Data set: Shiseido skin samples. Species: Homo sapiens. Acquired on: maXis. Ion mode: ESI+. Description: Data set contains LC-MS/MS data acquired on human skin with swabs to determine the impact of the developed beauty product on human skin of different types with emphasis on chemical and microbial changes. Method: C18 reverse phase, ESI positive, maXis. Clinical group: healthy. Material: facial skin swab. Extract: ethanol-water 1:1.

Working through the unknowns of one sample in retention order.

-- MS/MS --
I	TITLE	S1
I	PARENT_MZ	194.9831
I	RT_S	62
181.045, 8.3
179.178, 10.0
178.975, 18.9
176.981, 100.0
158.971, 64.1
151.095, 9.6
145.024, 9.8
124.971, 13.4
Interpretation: Likely inorganic or metal-containing ion. A better scan would help confirm this.

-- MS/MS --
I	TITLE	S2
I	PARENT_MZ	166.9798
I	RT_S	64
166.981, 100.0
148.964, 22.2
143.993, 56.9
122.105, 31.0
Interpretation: Likely inorganic or metal-containing ion. A better scan would help confirm this.

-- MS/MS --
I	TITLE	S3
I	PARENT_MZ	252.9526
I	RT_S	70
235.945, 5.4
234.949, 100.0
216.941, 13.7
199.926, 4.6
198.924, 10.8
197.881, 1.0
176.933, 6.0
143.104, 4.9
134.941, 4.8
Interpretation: Likely inorganic or metal-containing ion.

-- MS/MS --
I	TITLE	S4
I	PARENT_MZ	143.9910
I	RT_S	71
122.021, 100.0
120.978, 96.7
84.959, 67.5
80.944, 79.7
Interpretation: Likely inorganic or metal-containing ion. A better scan would help confirm this.

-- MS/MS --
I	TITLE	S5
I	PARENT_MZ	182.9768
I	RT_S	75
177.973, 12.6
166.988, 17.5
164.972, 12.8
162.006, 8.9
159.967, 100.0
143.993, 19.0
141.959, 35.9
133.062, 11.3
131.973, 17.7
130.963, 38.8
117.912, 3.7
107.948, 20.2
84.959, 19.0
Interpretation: Likely inorganic or metal-containing ion. A better scan would help confirm this.

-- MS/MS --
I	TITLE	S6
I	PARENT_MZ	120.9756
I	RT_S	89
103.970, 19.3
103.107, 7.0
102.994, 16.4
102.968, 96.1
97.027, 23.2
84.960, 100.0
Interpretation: Likely inorganic or metal-containing ion.

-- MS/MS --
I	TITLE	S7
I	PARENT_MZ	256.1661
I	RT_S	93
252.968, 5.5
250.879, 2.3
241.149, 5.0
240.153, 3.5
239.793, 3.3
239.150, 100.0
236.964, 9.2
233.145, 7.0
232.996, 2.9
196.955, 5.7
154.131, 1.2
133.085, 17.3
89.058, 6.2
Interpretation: Best ion formula, uncertain: C12H22N3O3+. This ion alone may not settle the call. Much of the strong signal is not assigned to this ion.

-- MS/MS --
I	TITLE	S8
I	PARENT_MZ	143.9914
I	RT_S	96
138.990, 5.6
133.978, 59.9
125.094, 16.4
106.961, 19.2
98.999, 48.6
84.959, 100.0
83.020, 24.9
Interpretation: Likely inorganic or metal-containing ion. A better scan would help confirm this.

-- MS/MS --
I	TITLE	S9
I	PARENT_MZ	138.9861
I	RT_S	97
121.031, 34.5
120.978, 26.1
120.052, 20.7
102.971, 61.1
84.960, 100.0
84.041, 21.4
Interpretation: Likely inorganic or metal-containing ion. A better scan would help confirm this.

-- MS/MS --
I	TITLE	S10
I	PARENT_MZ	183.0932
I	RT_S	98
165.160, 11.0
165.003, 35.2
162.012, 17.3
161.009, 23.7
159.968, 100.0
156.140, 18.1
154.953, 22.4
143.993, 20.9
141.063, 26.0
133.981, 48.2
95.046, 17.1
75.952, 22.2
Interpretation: Likely inorganic or metal-containing ion. A better scan would help confirm this.

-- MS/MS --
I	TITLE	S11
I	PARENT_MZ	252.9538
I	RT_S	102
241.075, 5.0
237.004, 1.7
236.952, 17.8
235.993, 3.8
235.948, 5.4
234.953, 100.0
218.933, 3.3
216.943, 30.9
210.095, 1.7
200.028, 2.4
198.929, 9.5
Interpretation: Likely inorganic or metal-containing ion.

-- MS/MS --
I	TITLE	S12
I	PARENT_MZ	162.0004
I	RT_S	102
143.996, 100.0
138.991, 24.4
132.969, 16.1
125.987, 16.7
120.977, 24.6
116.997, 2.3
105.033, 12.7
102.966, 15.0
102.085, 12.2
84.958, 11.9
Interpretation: Likely inorganic or metal-containing ion. A better scan would help confirm this.

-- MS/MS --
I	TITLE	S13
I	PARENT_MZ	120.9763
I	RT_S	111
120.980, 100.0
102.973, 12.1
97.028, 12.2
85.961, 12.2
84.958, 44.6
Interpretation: Likely inorganic or metal-containing ion.

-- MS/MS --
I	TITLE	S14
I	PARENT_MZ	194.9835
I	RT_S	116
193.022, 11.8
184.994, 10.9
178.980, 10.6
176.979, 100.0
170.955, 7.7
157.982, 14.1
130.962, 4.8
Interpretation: Likely inorganic or metal-containing ion.

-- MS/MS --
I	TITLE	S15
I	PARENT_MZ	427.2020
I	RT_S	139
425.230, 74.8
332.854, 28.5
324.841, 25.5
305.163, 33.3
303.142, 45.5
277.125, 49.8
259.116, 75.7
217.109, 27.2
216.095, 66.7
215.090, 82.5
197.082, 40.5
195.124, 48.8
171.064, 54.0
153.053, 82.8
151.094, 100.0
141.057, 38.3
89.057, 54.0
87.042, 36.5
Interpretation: Fragments with one fitting formula: 87.042 C4H7O2+.

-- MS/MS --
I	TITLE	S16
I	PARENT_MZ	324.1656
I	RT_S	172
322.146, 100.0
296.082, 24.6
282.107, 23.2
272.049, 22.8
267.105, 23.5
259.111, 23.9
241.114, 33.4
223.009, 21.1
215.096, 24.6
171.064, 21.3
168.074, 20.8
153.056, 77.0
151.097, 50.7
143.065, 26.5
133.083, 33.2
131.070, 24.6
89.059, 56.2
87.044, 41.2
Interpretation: Fragments with one fitting formula: 89.059 C4H9O2+, 87.044 C4H7O2+. Often a marker: 89.059 (polyethylene glycol unit); isomers are possible.

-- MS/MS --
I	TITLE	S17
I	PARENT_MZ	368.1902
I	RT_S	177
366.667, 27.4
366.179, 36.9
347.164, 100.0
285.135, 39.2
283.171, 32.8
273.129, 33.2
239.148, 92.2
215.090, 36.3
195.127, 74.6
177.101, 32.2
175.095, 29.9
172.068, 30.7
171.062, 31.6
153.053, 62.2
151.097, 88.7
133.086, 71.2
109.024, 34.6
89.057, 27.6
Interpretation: Mass differences fit C5H7NO3 to 239.148.

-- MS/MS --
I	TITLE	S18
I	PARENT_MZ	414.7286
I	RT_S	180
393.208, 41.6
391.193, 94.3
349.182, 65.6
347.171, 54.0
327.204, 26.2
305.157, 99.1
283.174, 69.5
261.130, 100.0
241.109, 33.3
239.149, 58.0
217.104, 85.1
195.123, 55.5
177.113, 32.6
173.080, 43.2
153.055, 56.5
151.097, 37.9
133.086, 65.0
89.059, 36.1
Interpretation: Fragments with one fitting formula: 89.059 C4H9O2+. Often a marker: 89.059 (polyethylene glycol unit); isomers are possible.

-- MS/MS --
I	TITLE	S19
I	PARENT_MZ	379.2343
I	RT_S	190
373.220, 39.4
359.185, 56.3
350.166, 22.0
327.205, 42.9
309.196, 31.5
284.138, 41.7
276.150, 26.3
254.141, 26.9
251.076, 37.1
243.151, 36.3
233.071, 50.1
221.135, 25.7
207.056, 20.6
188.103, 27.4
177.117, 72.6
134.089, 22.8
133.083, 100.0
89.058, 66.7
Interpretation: Fragments with one fitting formula: 89.058 C4H9O2+. Often a marker: 89.058 (polyethylene glycol unit); isomers are possible.

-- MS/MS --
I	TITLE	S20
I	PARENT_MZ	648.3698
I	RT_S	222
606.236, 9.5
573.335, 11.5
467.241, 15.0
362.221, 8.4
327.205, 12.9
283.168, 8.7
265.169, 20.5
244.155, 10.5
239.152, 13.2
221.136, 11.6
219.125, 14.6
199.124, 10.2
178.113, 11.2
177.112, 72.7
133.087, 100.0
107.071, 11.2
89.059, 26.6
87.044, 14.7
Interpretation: Mass differences fit C2H5NO2 to 573.335. Fragments with one fitting formula: 89.059 C4H9O2+, 87.044 C4H7O2+. Often a marker: 89.059 (polyethylene glycol unit); isomers are possible.

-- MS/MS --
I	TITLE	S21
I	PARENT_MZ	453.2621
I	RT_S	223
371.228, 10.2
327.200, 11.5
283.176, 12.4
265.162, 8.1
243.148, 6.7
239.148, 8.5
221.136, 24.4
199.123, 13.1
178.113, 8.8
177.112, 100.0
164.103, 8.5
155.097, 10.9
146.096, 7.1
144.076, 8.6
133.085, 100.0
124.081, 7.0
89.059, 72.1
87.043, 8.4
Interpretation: Fragments with one fitting formula: 89.059 C4H9O2+, 87.043 C4H7O2+. Often a marker: 89.059 (polyethylene glycol unit); isomers are possible.

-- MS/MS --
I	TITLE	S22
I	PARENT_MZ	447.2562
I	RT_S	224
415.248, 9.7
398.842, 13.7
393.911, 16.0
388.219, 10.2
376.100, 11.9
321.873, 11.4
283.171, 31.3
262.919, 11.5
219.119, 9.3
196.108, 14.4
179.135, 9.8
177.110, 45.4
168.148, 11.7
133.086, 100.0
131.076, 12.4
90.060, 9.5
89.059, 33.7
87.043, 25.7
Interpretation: Fragments with one fitting formula: 89.059 C4H9O2+, 87.043 C4H7O2+. Often a marker: 89.059 (polyethylene glycol unit); isomers are possible.

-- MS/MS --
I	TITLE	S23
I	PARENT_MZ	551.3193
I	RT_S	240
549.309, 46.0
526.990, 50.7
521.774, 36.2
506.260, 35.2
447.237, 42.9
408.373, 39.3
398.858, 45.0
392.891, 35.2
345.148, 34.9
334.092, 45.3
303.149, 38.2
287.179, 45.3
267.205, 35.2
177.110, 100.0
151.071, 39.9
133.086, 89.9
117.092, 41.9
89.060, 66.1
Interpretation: Mass differences fit C2H7N to 506.260. Fragments with one fitting formula: 89.060 C4H9O2+. Often a marker: 89.060 (polyethylene glycol unit); isomers are possible.

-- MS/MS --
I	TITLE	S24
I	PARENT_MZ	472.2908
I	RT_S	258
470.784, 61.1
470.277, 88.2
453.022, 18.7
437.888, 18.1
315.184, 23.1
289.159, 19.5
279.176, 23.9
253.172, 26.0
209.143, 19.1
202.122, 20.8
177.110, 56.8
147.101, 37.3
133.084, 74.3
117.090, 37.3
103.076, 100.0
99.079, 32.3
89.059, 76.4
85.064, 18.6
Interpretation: Best ion formula, uncertain: C24H42NO8+.
Peak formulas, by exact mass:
  85.064 C5H9O+
  89.059 C4H9O2+
  99.079 C6H11O+
  103.076 C5H11O2+
  117.090 C6H13O2+
  147.101 C7H15O3+
  177.110 C8H17O4+
  202.122 C13H16NO+
  315.184 C16H27O6+

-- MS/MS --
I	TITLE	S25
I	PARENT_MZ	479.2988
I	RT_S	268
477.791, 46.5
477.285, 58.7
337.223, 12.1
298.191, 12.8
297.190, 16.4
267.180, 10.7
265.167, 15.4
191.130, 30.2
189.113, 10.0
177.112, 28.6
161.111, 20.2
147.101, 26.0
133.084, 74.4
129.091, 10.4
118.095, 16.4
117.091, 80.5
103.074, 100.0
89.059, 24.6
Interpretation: Fragments with one fitting formula: 89.059 C4H9O2+. Often a marker: 89.059 (polyethylene glycol unit); isomers are possible.
